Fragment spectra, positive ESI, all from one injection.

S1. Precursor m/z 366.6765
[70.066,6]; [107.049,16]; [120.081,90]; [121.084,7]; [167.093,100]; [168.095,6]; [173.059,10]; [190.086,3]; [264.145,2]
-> Small ions: 120.081 C8H10N+, 107.049 C7H7O+, 70.066 C4H8N+. tR 8.8 min.

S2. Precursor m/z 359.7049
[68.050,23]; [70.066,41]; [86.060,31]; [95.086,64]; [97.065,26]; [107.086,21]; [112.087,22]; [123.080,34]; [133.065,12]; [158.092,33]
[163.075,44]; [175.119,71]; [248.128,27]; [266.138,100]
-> Small ions: 158.092 C6H12N3O2+, 112.087 C5H10N3+, 107.086 C8H11+, 97.065 C6H9O+, 95.086 C7H11+, 86.060 C4H8NO+, 70.066 C4H8N+, 68.050 C4H6N+. tR 10.0 min.

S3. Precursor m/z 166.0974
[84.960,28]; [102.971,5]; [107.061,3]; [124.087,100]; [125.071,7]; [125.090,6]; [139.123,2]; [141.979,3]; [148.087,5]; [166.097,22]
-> Likely formula C8H11N3O ([M+H]+, ion C8H12N3O+). (p = 0.86). tR 8.6 min.
Chance of each structure for C8H11N3O [M+H]+: N-(2,4-diaminophenyl)acetamide, CC(=O)Nc1ccc(N)cc1N 8%; CC(=O)Nc1cnc(C)nc1C (in silico) 5%; N-(2,5-dimethylpyrimidin-4-yl)acetamide, CC(=O)Nc1nc(C)ncc1C (in silico) 3%; other 84%
Annotated peaks: 166.097 C8H12N3O+ (precursor); 148.087 C8H10N3+ (H2O lost); 125.071 C6H9N2O+ (C2H3N lost); 124.087 C6H10N3+ (C2H2O lost)

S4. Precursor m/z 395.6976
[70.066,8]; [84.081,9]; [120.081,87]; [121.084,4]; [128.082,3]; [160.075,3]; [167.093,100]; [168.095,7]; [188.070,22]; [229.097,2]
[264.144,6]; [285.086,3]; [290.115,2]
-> Small ions: 120.081 C8H10N+, 84.081 C5H10N+, 70.066 C4H8N+. tR 9.6 min.

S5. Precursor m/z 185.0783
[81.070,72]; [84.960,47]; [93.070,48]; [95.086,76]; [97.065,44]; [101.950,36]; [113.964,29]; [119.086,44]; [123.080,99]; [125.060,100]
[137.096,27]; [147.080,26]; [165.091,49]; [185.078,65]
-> No annotation. tR 9.5 min.

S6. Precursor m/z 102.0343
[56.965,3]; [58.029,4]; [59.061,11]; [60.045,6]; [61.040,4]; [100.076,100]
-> Unknown. tR 9.7 min.

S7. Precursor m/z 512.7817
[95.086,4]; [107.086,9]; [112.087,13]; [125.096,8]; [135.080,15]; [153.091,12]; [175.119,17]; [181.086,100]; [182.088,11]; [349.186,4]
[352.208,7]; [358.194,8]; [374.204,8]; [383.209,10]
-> Small ions: 112.087 C5H10N3+, 107.086 C8H11+. tR 10.1 min.

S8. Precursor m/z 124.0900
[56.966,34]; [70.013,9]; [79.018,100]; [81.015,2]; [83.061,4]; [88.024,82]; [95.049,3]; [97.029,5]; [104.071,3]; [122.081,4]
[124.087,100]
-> No annotation. tR 8.5 min.

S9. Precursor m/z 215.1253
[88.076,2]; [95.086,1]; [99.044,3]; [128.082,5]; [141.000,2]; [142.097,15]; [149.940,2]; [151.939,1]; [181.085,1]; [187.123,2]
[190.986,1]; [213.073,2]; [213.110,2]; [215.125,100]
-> Small ions: 142.097 C6H12N3O+, 128.082 C5H10N3O+. tR 9.5 min.

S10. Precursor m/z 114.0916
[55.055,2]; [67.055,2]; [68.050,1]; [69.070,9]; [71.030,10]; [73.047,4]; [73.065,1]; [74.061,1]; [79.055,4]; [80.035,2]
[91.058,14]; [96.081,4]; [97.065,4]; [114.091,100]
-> Likely formula C6H11NO ([M+H]+, ion C6H12NO+). tR 9.2 min.

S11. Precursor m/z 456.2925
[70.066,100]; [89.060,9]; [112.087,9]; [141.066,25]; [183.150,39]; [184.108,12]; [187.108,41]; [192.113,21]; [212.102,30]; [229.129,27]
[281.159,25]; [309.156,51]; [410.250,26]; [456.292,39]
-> Likely formula C20H37N7O5 ([M+H]+, ion C20H38N7O5+). Likely class: Polypeptides. (p = 0.83). tR 9.0 min.
Annotated peaks: 456.292 C20H38N7O5+ (precursor); 309.156 C14H21N4O4+ (C6H17N3O lost); 281.159 C11H19N7O2+•; 229.129 C7H15N7O2+•; 212.102 C7H12N6O2+•; 192.113 C10H14N3O+; 187.108 C8H15N2O3+; 184.108 C8H14N3O2+; 183.150 C10H19N2O+; 141.066 C6H9N2O2+; 112.087 C5H10N3+; 70.066 C4H8N+

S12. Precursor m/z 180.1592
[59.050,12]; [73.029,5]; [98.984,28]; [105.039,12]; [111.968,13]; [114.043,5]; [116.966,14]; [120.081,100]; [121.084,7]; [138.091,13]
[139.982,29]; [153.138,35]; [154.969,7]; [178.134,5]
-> Not annotated. tR 8.5 min.

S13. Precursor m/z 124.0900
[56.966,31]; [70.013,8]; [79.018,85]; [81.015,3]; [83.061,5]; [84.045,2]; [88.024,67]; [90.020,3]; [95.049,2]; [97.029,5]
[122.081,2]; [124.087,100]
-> Unknown. tR 9.4 min.

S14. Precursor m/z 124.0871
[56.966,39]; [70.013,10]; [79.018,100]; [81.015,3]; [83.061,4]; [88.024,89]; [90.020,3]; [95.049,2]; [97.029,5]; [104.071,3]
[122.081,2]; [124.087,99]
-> Ion formula C6H10N3+; adduct and structure open. May be an in-source fragment. Much of the strong signal is not assigned to this ion. tR 9.0 min.

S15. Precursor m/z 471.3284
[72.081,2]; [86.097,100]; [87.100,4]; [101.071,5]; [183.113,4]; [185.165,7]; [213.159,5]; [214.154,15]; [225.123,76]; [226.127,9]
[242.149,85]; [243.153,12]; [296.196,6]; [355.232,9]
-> Small ions: 101.071 C4H9N2O+, 86.097 C5H12N+. tR 9.5 min.

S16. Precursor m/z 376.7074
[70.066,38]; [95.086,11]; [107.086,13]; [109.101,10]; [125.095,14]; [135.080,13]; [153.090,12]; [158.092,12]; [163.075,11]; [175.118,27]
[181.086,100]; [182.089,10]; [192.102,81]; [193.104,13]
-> Small ions: 158.092 C6H12N3O2+, 109.101 C8H13+, 107.086 C8H11+, 95.086 C7H11+, 70.066 C4H8N+. tR 9.7 min.

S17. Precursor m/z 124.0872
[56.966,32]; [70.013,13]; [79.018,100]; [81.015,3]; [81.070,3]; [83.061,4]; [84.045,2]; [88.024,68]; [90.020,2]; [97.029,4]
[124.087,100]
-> Ion formula C6H10N3+; adduct and structure open. May be an in-source fragment. Much of the strong signal is not assigned to this ion. tR 9.9 min.

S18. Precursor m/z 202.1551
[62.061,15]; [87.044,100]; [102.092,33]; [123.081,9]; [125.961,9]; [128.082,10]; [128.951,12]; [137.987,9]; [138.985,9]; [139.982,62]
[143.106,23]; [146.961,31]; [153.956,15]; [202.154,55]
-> Small ions: 128.082 C5H10N3O+, 102.092 C5H12NO+, 87.044 C4H7O2+, 62.061 C2H8NO+. tR 9.9 min.

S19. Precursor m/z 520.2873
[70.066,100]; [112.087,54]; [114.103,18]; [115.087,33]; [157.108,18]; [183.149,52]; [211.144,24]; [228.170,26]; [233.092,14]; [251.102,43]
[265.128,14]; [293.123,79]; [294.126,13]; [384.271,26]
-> Small ions: 157.108 C6H13N4O+, 115.087 C5H11N2O+, 114.103 C5H12N3+, 112.087 C5H10N3+, 70.066 C4H8N+. tR 9.3 min.

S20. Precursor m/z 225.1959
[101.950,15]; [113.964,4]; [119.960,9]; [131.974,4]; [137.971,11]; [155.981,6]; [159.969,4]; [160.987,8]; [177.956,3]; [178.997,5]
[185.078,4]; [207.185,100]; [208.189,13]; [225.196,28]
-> Tentative formulas, best first: C13H25N2O+ (28% of fragment height). The first would be C13H24N2O as [M+H]+. tR 9.6 min.

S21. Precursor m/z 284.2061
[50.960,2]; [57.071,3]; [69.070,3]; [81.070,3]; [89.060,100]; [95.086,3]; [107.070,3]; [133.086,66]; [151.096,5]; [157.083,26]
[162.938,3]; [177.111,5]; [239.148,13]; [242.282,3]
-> Tentatively 3,6,9,12,15-Pentaoxaheptadecan-1-ol, CCOCCOCCOCCOCCOCCO (C12H26O6, [M+NH4]+). Likely class: Organooxygen compounds. (p = 0.52). tR 8.4 min.
Chance of each structure for C12H26O6 [M+NH4]+: 3,6,9,12,15-Pentaoxaheptadecan-1-ol, CCOCCOCCOCCOCCOCCO 52%; other 48%
Annotated peaks: 151.096 C6H15O4+ (C6H15NO2 lost); 133.086 C6H13O3+ (C6H17NO3 lost); 89.060 C4H9O2+ (C8H21NO4 lost)

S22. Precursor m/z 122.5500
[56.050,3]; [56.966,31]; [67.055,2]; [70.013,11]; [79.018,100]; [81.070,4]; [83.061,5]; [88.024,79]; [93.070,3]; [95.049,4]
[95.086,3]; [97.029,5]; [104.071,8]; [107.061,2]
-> Unassigned. tR 9.7 min.

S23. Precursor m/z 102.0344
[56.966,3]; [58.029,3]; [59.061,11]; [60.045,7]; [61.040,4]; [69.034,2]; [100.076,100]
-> Unassigned. tR 10.1 min.

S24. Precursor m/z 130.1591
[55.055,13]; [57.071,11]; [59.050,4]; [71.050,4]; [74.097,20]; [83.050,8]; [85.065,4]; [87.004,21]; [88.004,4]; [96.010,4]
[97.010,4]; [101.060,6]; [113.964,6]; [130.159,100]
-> Best ion formula, uncertain: C8H20N+. tR 9.0 min.

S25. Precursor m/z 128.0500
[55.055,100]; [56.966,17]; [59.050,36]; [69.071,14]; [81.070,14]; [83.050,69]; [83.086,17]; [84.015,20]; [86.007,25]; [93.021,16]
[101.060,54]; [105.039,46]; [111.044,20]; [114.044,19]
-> Unassigned. tR 8.6 min.

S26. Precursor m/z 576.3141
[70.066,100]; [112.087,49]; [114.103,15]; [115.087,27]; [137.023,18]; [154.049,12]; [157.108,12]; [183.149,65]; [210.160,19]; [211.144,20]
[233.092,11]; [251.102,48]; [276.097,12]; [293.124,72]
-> Small ions: 115.087 C5H11N2O+, 114.103 C5H12N3+, 112.087 C5H10N3+, 70.066 C4H8N+. tR 10.1 min.

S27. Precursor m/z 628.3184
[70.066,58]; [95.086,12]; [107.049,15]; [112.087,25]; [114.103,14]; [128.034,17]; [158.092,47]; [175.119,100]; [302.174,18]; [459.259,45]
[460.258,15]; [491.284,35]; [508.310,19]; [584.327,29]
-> Small ions: 158.092 C6H12N3O2+, 128.034 C5H6NO3+, 114.103 C5H12N3+, 112.087 C5H10N3+, 107.049 C7H7O+, 95.086 C7H11+, 70.066 C4H8N+. tR 9.9 min.

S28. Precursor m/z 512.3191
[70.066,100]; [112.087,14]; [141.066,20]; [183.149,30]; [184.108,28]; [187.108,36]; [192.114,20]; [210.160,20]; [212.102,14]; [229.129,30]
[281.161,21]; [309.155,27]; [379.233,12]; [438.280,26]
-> Small ions: 141.066 C6H9N2O2+, 112.087 C5H10N3+, 70.066 C4H8N+. tR 10.0 min.

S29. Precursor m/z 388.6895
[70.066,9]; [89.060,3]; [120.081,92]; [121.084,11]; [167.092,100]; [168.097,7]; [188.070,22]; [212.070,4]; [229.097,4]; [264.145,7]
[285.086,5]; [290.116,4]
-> Small ions: 120.081 C8H10N+, 70.066 C4H8N+. tR 9.4 min.

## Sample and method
MS platform: Q Exactive
Preparation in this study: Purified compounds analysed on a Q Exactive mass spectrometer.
Method: Q Exactive
Run type: standard
Study: Theonella swinhoei standards
